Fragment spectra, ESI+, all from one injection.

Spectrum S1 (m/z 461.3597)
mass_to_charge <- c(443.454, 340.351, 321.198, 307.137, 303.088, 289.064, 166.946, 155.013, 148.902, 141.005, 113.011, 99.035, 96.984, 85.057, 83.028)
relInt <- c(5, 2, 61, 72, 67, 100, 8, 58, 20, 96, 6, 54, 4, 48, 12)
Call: Ion formula C29H49O4+; adduct and structure open. A better scan would help confirm this. Some main peaks are unassigned, so the spectrum may be mixed. Elutes at 2894 s.

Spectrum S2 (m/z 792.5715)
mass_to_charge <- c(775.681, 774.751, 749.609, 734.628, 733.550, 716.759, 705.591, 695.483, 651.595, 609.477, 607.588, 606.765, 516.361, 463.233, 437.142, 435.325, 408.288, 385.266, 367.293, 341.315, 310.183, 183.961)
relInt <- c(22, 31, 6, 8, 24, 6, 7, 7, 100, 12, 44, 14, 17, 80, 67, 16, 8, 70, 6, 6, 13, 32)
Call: Ion formula probably C42H83NO10P+. Estimated probability 0.68. Elutes at 2865 s.
Annotated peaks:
- m/z 435.325 C30H43O2+
- m/z 463.233 C21H38NO8P+•
- m/z 651.595 C41H79O5+ (loss of CH4NO5P)
- m/z 695.483 C36H72O10P+ (loss of C6H11N)

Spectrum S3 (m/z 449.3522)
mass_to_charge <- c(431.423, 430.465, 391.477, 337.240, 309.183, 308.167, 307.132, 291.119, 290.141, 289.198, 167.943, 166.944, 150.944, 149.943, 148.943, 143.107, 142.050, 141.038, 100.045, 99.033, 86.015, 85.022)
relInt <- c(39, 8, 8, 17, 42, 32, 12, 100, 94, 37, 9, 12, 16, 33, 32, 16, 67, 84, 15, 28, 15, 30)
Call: Low-mass fragments fit 143.107 C8H15O2+, 142.050 C6H8NO3+. Formula: undetermined. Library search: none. Elutes at 2863 s.

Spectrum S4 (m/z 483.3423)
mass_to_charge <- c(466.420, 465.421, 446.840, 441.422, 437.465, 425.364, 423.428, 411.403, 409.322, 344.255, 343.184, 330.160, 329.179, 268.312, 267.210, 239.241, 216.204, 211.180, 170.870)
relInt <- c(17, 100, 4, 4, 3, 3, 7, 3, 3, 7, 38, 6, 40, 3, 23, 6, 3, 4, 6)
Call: Ion formula C29H48NaO4+; adduct and structure open. A better scan would help confirm this. Elutes at 2852 s.

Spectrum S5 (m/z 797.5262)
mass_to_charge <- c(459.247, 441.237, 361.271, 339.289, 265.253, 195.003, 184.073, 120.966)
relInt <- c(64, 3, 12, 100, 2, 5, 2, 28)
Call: Ion formula probably C42H79NaO10P+. Elutes at 2874 s.
Annotated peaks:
- m/z 195.003 C3H9NaO6P+
- m/z 339.289 C21H39O3+
- m/z 361.271 C21H38NaO3+
- m/z 459.247 C21H41NaO7P+

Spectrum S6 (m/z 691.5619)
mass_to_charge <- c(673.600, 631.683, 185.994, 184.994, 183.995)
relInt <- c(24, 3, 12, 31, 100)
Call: Reads as inorganic or metal-containing ion. A better scan would help confirm this. Estimated probability 0.74. Elutes at 2883 s.

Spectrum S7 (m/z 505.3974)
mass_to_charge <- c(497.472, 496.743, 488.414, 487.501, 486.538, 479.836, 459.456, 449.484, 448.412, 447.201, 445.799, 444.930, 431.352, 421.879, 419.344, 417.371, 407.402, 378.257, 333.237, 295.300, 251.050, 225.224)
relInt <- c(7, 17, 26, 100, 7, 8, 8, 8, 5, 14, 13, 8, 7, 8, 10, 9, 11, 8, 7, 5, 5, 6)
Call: Ion formula probably C30H53N2O4+. A better scan would help confirm this. Elutes at 2879 s.

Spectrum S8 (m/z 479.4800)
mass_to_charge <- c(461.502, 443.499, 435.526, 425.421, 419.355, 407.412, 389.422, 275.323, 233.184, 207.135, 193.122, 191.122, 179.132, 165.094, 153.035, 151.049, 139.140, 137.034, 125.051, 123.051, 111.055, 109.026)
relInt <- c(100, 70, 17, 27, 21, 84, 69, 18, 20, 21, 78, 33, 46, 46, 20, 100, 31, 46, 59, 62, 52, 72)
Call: Low-mass fragments fit 111.055 C5H7N2O+. Formula: undetermined. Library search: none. Elutes at 2859 s.

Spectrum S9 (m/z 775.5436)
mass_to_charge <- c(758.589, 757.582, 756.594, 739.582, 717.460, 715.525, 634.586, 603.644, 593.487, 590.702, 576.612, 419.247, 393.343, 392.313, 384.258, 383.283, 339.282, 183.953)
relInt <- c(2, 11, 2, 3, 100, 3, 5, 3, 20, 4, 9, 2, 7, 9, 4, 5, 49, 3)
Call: Ion formula probably C42H80O10P+. A better scan would help confirm this. Some main peaks are unassigned, so the spectrum may be mixed. Elutes at 2876 s.

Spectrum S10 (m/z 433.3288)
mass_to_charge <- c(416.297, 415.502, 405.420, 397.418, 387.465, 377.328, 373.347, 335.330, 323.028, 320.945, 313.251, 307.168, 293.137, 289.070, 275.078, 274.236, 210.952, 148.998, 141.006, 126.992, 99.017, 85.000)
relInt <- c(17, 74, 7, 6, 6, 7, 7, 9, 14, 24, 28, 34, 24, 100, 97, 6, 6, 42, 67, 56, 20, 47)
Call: Ion formula probably C27H45O4+. Some main peaks are unassigned, so the spectrum may be mixed. Elutes at 2851 s.

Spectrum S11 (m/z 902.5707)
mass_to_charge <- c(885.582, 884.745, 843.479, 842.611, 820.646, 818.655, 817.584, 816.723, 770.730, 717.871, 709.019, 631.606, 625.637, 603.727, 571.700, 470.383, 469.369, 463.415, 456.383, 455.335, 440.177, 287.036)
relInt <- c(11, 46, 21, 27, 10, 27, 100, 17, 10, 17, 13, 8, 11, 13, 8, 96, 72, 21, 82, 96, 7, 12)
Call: Ion formula probably C47H85NO13P+. A better scan would help confirm this. Estimated probability 0.72. Elutes at 2847 s.
Annotated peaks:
- m/z 455.335 C26H47O6+
- m/z 456.383 C30H50NO2+
- m/z 463.415 C30H55O3+
- m/z 470.383 C27H52NO5+
- m/z 817.584 C44H84NO10P+•

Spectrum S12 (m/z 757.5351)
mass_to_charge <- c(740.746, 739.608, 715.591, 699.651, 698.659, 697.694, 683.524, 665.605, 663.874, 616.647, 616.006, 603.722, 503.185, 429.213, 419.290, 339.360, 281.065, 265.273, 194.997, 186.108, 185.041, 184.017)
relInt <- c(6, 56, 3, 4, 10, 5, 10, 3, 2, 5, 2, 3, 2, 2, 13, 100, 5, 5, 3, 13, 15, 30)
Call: Ion formula probably C42H78O9P+. A better scan would help confirm this. Elutes at 2888 s.

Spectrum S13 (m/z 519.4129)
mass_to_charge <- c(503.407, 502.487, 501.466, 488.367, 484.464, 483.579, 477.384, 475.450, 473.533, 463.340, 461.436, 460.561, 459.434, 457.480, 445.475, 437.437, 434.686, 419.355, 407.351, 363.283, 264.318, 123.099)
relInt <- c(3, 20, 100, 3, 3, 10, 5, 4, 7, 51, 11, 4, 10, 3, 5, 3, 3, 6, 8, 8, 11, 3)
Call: Ion formula probably C31H55N2O4+. A better scan would help confirm this. Some main peaks are unassigned, so the spectrum may be mixed. Elutes at 2850 s.

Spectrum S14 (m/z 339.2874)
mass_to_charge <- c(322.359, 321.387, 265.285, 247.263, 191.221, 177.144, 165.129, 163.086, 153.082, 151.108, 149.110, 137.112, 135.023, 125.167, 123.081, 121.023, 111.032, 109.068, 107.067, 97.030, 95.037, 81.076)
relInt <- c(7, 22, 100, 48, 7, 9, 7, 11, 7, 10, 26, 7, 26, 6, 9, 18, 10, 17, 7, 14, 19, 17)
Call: Ion formula probably C21H39O3+. A better scan would help confirm this. Some main peaks are unassigned, so the spectrum may be mixed. Elutes at 2846 s.

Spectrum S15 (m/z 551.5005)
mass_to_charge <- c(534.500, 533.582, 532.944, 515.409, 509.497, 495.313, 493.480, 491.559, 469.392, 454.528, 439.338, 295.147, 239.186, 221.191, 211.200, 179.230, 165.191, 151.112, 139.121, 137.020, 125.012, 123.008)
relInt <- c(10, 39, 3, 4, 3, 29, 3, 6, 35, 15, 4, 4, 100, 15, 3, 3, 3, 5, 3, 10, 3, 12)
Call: Ion formula C35H67O4+; adduct and structure open. A better scan would help confirm this. Some main peaks are unassigned, so the spectrum may be mixed. Elutes at 2890 s.

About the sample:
Organism or sample type: Homo sapiens
MS platform: LTQ Orbitrap Velos
Study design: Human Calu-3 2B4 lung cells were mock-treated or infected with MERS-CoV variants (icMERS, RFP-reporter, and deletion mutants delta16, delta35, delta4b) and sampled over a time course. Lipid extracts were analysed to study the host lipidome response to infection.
Time: 12 hours
Treatment: icMERS-CoV infection
Method: lipidomics, positive mode
Material: Calu-3 2B4 cells
Dataset: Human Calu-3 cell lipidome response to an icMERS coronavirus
